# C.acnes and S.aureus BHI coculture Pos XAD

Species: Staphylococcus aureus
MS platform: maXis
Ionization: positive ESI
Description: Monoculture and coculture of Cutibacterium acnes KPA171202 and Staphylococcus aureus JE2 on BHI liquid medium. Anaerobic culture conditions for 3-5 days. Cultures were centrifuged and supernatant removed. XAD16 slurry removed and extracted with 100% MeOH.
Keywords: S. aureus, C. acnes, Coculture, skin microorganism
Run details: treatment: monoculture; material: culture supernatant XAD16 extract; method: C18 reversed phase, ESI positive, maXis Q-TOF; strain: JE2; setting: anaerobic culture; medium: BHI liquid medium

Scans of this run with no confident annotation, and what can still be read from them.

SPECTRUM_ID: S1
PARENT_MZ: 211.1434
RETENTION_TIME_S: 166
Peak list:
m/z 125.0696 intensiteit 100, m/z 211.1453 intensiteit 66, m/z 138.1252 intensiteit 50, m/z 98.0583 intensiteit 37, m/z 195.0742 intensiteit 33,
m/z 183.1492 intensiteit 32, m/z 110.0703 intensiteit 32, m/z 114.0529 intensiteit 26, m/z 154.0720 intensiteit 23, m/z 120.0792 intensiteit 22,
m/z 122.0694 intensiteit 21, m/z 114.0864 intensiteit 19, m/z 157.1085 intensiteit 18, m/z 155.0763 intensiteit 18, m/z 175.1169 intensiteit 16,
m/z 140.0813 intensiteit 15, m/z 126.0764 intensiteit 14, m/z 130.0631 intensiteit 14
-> Neutral losses: C3H9NO2 to 120.0792. By mass alone: 125.0696 C6H9N2O+, 120.0792 C8H10N+. No confident formula. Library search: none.

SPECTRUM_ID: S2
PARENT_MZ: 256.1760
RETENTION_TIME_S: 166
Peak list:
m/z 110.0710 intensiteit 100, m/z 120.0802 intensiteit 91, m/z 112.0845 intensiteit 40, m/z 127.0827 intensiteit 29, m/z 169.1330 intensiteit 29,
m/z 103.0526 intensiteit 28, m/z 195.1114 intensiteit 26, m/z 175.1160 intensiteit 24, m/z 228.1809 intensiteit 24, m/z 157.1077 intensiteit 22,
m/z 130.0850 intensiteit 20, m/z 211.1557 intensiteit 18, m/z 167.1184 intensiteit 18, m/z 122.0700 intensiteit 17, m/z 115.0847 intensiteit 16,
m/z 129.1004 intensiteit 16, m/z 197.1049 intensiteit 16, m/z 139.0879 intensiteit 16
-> Neutral losses: CO to 228.1809. By mass alone: 122.0700 C6H8N3+, 120.0802 C8H10N+. No confident formula. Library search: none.

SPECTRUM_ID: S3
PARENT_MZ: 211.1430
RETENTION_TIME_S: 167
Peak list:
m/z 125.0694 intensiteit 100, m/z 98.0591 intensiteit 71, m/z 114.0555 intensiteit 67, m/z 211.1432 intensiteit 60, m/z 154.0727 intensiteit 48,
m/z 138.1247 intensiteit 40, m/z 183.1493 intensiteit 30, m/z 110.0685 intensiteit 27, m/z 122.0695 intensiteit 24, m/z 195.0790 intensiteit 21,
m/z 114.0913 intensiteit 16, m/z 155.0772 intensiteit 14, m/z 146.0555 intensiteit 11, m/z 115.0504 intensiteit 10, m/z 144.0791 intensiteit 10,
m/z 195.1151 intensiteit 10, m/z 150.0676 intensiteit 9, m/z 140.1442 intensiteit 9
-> Ion formula C11H19N2O2+; adduct and structure open. A better scan would help confirm this.

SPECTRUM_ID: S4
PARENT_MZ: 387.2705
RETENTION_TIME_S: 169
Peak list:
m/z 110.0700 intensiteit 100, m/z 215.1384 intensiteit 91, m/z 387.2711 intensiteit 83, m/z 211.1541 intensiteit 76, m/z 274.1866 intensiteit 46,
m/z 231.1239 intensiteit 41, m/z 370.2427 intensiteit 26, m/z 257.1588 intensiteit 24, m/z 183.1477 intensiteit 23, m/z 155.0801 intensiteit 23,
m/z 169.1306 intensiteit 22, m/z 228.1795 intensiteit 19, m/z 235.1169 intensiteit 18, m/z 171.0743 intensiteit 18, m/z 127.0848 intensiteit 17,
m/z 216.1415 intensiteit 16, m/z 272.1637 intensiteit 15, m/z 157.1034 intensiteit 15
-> Neutral losses: NH3 to 370.2427. By mass alone: 155.0801 C7H11N2O2+, 110.0700 C5H8N3+. No confident formula. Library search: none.

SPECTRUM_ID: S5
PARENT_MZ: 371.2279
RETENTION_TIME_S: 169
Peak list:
m/z 197.1269 intensiteit 100 <C10H17N2O2+ loss of C7H14N2O3>, m/z 147.1117 intensiteit 42 <C6H15N2O2+>, m/z 130.0846 intensiteit 40 <C6H12NO2+>, m/z 371.2277 intensiteit 39 <C17H31N4O5+ precursor>, m/z 110.0706 intensiteit 34 <C5H8N3+>,
m/z 129.0996 intensiteit 29, m/z 129.0623 intensiteit 20, m/z 127.0850 intensiteit 18 <C6H11N2O+>, m/z 155.0815 intensiteit 16, m/z 148.1155 intensiteit 14,
m/z 260.1951 intensiteit 12 <C12H26N3O3+ loss of C5H5NO2>, m/z 260.1238 intensiteit 11, m/z 120.0782 intensiteit 10, m/z 203.1047 intensiteit 9 <C13H15O2+ loss of C4H16N4O3>, m/z 254.1583 intensiteit 8,
m/z 156.0809 intensiteit 8, m/z 143.1168 intensiteit 7 <C7H15N2O+>, m/z 136.0718 intensiteit 7
-> Likely formula C17H30N4O5 ([M+H]+, ion C17H31N4O5+). (p = 0.82).
Possible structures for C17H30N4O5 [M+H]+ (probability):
  Pyroglutamylisoleucyllysine, CCC(C)C(NC(=O)C1CCC(=O)N1)C(=O)NC(CCCCN)C(=O)O, p=0.11
  PyroGlu-Leu-Lys, CC(C)CC(NC(=O)C1CCC(=O)N1)C(=O)NC(CCCCN)C(=O)O, p=0.11
  something else, p=0.78

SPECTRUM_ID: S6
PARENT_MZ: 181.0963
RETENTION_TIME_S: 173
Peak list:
m/z 181.0960 intensiteit 100 <C9H13N2O2+ precursor>, m/z 125.0697 intensiteit 48 <C6H9N2O+ loss of C3H4O>, m/z 153.1016 intensiteit 16 <C8H13N2O+ loss of CO>, m/z 130.0639 intensiteit 14, m/z 142.0621 intensiteit 4,
m/z 102.9522 intensiteit 3, m/z 126.0719 intensiteit 3, m/z 170.0606 intensiteit 2, m/z 132.0818 intensiteit 2, m/z 154.1071 intensiteit 2,
m/z 98.0606 intensiteit 2, m/z 131.9767 intensiteit 2, m/z 153.0627 intensiteit 2, m/z 144.0805 intensiteit 2, m/z 118.0614 intensiteit 2,
m/z 120.0810 intensiteit 2, m/z 178.1285 intensiteit 1
-> Ion formula C9H13N2O2+; adduct and structure open. A better scan would help confirm this. (p = 0.96)

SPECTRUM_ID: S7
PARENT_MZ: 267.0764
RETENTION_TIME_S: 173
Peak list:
m/z 267.0750 intensiteit 100 <C10H16N2NaO3S+ precursor>, m/z 203.0776 intensiteit 83 <C9H12N2NaO2+ loss of CH4OS>, m/z 176.0549 intensiteit 64 <C7H9N2NaO2+•>, m/z 110.0692 intensiteit 58, m/z 120.0806 intensiteit 37 <C8H10N+ loss of C2H6NNaO3S>,
m/z 129.0999 intensiteit 23, m/z 130.0630 intensiteit 18, m/z 139.0856 intensiteit 16 <C7H11N2O+ loss of C3H5NaO2S>, m/z 119.0459 intensiteit 14 <C6H8NaO+ loss of C4H8N2O2S>, m/z 144.0655 intensiteit 13 <C7H9N2Na+•>,
m/z 152.0757 intensiteit 12, m/z 175.1191 intensiteit 11 <C9H16N2Na+ loss of CO3S>, m/z 151.0811 intensiteit 11, m/z 204.0792 intensiteit 10, m/z 130.1041 intensiteit 10,
m/z 102.0569 intensiteit 10, m/z 104.0487 intensiteit 10 <C7H6N+ loss of C3H10NNaO3S>, m/z 103.0547 intensiteit 10
-> Tentative composition C10H16N2NaO3S+. (p = 0.68)

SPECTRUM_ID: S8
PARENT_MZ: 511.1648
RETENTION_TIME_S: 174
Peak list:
m/z 267.0760 intensiteit 100, m/z 203.0772 intensiteit 26 <C9H12N2NaO2+>, m/z 268.0795 intensiteit 10, m/z 269.0740 intensiteit 5
-> Tentative composition C20H32N4NaO6S2+. (p = 0.88)

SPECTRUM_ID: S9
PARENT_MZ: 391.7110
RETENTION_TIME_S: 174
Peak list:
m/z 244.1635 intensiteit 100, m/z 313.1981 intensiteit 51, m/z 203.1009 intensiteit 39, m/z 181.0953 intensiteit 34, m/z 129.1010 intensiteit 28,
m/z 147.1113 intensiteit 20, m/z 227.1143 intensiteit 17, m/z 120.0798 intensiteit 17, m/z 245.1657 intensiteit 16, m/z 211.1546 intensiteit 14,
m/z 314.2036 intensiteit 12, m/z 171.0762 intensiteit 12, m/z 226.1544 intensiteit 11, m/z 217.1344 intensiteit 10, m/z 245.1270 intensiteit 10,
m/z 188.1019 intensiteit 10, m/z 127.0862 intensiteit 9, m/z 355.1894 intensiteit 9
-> By mass alone: 147.1113 C6H15N2O2+, 129.1010 C6H13N2O+, 127.0862 C6H11N2O+, 120.0798 C8H10N+. No confident formula. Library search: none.

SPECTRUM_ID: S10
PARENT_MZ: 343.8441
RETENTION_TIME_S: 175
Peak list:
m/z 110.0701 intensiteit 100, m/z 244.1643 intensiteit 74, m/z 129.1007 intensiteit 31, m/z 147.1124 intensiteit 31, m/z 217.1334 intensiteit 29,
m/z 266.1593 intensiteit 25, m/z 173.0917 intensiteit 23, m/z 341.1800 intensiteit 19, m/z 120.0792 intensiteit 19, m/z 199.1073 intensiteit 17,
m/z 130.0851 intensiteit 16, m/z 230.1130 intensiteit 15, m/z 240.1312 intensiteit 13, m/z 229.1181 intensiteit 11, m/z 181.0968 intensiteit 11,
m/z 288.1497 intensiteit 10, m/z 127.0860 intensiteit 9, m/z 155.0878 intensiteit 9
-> By mass alone: 130.0851 C6H12NO2+, 127.0860 C6H11N2O+, 110.0701 C5H8N3+. No confident formula. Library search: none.

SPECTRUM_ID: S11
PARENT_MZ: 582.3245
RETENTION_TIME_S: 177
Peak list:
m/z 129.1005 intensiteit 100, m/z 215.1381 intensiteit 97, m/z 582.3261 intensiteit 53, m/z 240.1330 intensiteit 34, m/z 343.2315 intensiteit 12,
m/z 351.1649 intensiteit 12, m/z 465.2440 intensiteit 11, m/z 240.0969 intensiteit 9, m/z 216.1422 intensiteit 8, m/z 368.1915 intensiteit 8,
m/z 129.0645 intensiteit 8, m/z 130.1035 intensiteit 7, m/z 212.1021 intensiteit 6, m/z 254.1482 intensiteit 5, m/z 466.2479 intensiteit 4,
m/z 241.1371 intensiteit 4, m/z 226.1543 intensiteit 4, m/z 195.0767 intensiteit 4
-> By mass alone: 129.0645 C5H9N2O2+. Tentative formulas, best first: C29H45N5NaO6+ 0.24. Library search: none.

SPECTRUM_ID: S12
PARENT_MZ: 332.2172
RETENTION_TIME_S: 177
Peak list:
m/z 185.1638 intensiteit 100 <C10H21N2O+ loss of C5H9NO4>, m/z 219.1330 intensiteit 28 <C9H19N2O4+ loss of C6H11NO>, m/z 110.0686 intensiteit 21, m/z 129.1010 intensiteit 17 <C6H13N2O+>, m/z 201.1213 intensiteit 16 <C9H17N2O3+ loss of C6H13NO2>,
m/z 197.1001 intensiteit 15, m/z 181.0948 intensiteit 14 <C9H13N2O2+ loss of C6H17NO3>, m/z 120.0771 intensiteit 13, m/z 145.0591 intensiteit 12 <C5H9N2O3+ loss of C10H21NO2>, m/z 213.1579 intensiteit 10 <C11H21N2O2+ loss of C4H9NO3>,
m/z 300.1237 intensiteit 9, m/z 175.0852 intensiteit 9 <C10H11N2O+ loss of C5H19NO4>, m/z 175.1177 intensiteit 8, m/z 120.0625 intensiteit 8, m/z 294.1256 intensiteit 8,
m/z 188.1041 intensiteit 7, m/z 159.0882 intensiteit 7, m/z 145.0856 intensiteit 7 <C7H13O3+ loss of C8H17N3O2>
-> Tentative composition C15H30N3O5+. (p = 0.57)

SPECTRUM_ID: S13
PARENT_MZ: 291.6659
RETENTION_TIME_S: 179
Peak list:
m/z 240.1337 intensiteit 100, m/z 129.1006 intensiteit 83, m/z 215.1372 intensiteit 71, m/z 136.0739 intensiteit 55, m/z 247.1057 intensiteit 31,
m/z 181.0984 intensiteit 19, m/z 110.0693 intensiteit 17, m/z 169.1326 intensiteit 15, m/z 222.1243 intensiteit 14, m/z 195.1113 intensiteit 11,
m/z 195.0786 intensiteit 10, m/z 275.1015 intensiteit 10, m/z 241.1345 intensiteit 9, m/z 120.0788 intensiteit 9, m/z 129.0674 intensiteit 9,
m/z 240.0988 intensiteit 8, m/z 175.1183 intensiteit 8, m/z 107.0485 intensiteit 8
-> No confident formula. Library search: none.

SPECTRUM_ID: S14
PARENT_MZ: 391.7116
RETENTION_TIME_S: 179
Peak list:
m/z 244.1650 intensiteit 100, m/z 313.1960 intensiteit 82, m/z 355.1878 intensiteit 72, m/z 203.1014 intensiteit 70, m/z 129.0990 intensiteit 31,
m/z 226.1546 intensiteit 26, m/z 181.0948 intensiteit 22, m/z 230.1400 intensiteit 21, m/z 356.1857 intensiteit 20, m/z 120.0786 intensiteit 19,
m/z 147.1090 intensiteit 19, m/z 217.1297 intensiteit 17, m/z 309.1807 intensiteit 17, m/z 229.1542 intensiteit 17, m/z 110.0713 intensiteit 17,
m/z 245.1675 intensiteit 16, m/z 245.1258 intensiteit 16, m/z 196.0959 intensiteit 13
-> No confident formula. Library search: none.

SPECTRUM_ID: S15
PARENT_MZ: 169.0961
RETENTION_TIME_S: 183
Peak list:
m/z 169.0966 intensiteit 100 <C8H13N2O2+ precursor>, m/z 98.0587 intensiteit 41 <C5H8NO+ loss of C3H5NO>, m/z 141.0997 intensiteit 16, m/z 96.0807 intensiteit 14 <C6H10N+ loss of C2H3NO2>, m/z 154.0708 intensiteit 8,
m/z 121.0815 intensiteit 8, m/z 113.1049 intensiteit 6, m/z 152.0694 intensiteit 6 <C8H10NO2+ loss of NH3>, m/z 167.0825 intensiteit 5, m/z 97.0873 intensiteit 5,
m/z 124.0741 intensiteit 4 <C7H10NO+ loss of CH3NO>, m/z 104.0563 intensiteit 4, m/z 99.0592 intensiteit 3, m/z 142.1070 intensiteit 3, m/z 114.0902 intensiteit 3 <C6H12NO+ loss of C2HNO>,
m/z 103.0260 intensiteit 3, m/z 108.0808 intensiteit 2 <C7H10N+ loss of CH3NO2>, m/z 159.0016 intensiteit 2
-> Likely formula C8H12N2O2 ([M+H]+, ion C8H13N2O2+). A better scan would help confirm this. (p = 0.91).
Possible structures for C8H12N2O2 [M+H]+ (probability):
  Cyclo(-Ala-Pro), CC1N=C(O)C2CCCN2C1=O, p=0.47
  3-methyl-6-propan-2-ylidenepiperazine-2,5-dione, CC(C)=C1NC(=O)C(C)NC1=O, p=0.08
  CC1C(=O)NC(=O)C2CCCN12, p=0.03
  something else, p=0.42

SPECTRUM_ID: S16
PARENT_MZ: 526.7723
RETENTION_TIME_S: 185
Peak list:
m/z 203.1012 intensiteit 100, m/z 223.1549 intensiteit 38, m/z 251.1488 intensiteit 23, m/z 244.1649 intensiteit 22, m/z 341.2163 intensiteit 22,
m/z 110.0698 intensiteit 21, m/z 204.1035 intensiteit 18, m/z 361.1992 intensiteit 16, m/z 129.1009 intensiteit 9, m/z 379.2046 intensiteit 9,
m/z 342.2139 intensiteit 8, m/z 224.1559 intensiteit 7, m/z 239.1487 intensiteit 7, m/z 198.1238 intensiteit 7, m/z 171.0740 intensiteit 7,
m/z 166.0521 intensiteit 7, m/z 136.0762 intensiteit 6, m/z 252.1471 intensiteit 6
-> No confident formula. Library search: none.

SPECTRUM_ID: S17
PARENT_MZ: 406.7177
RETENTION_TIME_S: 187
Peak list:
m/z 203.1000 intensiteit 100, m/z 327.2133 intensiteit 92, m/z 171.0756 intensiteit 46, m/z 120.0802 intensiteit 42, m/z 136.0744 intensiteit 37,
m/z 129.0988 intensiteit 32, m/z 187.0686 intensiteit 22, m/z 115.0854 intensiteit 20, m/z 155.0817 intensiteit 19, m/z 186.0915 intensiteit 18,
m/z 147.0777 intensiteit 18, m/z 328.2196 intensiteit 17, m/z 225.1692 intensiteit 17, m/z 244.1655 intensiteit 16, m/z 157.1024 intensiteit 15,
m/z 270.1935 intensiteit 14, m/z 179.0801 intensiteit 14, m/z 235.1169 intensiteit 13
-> By mass alone: 171.0756 C7H11N2O3+, 136.0744 C8H10NO+, 120.0802 C8H10N+, 115.0854 C5H11N2O+. No confident formula. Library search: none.

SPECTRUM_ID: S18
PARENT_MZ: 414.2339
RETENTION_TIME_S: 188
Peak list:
m/z 155.0807 intensiteit 100 <C7H11N2O2+>, m/z 147.0759 intensiteit 62 <C5H11N2O3+>, m/z 130.0488 intensiteit 40 <C5H8NO3+>, m/z 127.0854 intensiteit 29 <C6H11N2O+>, m/z 286.1517 intensiteit 26 <C16H20N3O2+ loss of C2H12N2O4>,
m/z 268.1655 intensiteit 22, m/z 244.1285 intensiteit 17, m/z 143.1157 intensiteit 16, m/z 260.1608 intensiteit 14, m/z 129.1013 intensiteit 13 <C6H13N2O+>,
m/z 414.2318 intensiteit 13 <C18H32N5O6+ precursor>, m/z 156.0805 intensiteit 12 <C11H10N+>, m/z 166.0839 intensiteit 12 <C7H10N4O+•>, m/z 209.0885 intensiteit 10, m/z 116.0706 intensiteit 9 <C5H10NO2+>,
m/z 101.0702 intensiteit 7 <C4H9N2O+>, m/z 240.1708 intensiteit 6, m/z 243.1349 intensiteit 6
-> Tentatively CC(C)CC(NC(=O)CNC(=O)C1CCCN1)C(=O)NC(CCC(N)=O)C(=O)O or a related isomer (C18H31N5O6, [M+H]+). (p = 0.51).
Possible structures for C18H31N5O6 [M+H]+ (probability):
  CC(C)CC(NC(=O)CNC(=O)C1CCCN1)C(=O)NC(CCC(N)=O)C(=O)O, p=0.19
  CCC(C)C(NC(=O)CNC(=O)C1CCCN1)C(=O)NC(CCC(N)=O)C(=O)O (in silico), p=0.05
  something else, p=0.76

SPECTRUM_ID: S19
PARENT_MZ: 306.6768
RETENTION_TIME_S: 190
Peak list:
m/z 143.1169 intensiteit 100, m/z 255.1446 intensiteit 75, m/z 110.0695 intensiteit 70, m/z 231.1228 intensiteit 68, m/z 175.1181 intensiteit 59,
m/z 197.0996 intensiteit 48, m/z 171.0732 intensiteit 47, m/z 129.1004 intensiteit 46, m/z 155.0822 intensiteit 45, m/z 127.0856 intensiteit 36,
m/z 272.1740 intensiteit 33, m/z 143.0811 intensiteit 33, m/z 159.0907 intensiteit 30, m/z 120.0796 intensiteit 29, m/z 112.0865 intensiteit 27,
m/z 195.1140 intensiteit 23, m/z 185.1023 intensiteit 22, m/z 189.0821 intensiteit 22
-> No confident formula. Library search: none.

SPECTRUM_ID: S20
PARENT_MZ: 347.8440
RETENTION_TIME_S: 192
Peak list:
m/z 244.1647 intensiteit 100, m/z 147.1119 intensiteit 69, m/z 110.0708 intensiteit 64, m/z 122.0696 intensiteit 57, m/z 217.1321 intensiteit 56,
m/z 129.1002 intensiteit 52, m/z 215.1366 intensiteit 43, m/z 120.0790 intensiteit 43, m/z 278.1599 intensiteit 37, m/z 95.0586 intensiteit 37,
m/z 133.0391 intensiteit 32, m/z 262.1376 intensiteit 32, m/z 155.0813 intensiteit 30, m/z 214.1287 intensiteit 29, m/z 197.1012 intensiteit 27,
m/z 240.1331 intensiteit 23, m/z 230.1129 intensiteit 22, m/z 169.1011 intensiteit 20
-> By mass alone: 147.1119 C6H15N2O2+, 110.0708 C5H8N3+. No confident formula. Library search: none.

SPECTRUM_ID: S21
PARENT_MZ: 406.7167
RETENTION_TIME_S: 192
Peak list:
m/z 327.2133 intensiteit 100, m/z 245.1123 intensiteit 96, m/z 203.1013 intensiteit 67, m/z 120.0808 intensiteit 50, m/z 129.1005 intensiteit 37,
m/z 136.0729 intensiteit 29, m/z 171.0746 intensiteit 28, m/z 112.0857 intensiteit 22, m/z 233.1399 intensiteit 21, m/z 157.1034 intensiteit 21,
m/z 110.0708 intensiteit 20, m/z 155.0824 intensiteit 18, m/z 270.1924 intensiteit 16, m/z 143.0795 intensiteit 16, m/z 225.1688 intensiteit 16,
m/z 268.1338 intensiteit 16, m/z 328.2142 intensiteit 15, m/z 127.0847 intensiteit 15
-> By mass alone: 171.0746 C7H11N2O3+, 112.0857 C5H10N3+. No confident formula. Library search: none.

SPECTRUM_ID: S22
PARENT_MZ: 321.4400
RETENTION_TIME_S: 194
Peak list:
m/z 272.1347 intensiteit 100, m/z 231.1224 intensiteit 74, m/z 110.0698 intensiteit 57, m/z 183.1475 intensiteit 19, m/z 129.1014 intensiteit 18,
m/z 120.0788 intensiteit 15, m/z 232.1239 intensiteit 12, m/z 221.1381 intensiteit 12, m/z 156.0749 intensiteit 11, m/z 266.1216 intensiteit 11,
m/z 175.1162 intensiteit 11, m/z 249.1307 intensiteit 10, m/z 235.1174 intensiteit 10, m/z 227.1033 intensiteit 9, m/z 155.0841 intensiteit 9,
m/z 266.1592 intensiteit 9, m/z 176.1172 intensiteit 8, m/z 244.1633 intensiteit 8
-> By mass alone: 110.0698 C5H8N3+. No confident formula. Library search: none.

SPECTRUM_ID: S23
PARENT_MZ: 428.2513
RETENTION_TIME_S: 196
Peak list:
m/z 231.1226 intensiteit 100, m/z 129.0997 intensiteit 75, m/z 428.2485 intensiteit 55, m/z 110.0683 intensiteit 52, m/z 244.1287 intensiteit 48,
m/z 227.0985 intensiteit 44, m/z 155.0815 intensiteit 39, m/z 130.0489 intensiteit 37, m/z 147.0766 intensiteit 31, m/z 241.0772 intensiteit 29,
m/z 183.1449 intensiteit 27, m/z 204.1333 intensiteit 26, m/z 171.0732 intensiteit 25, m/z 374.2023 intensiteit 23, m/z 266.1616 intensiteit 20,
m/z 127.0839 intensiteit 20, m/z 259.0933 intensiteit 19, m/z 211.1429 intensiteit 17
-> By mass alone: 130.0489 C5H8NO3+. No confident formula. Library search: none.

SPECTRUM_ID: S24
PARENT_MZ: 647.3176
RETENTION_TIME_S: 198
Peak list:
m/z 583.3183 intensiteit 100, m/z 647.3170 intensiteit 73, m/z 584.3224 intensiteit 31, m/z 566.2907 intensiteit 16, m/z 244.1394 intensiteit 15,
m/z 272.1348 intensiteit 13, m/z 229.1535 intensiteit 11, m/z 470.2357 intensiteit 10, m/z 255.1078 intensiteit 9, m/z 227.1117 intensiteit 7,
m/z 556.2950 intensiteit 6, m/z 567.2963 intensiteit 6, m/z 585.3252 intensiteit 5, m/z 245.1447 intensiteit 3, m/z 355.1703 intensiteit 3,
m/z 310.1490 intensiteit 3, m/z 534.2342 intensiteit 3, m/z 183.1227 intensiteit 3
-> Tentative composition C26H47N8O9S+.

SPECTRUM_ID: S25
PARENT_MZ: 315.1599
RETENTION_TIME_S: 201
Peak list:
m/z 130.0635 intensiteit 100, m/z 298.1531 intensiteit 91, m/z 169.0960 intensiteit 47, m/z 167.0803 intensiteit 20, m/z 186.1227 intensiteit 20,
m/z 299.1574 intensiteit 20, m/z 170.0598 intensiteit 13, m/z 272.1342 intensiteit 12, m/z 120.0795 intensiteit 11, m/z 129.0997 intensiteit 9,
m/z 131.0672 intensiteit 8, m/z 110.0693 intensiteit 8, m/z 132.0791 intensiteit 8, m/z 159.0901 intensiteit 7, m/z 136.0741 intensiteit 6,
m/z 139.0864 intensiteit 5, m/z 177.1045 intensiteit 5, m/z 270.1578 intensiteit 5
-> By mass alone: 159.0901 C10H11N2+, 130.0635 C9H8N+, 120.0795 C8H10N+. No confident formula. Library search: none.
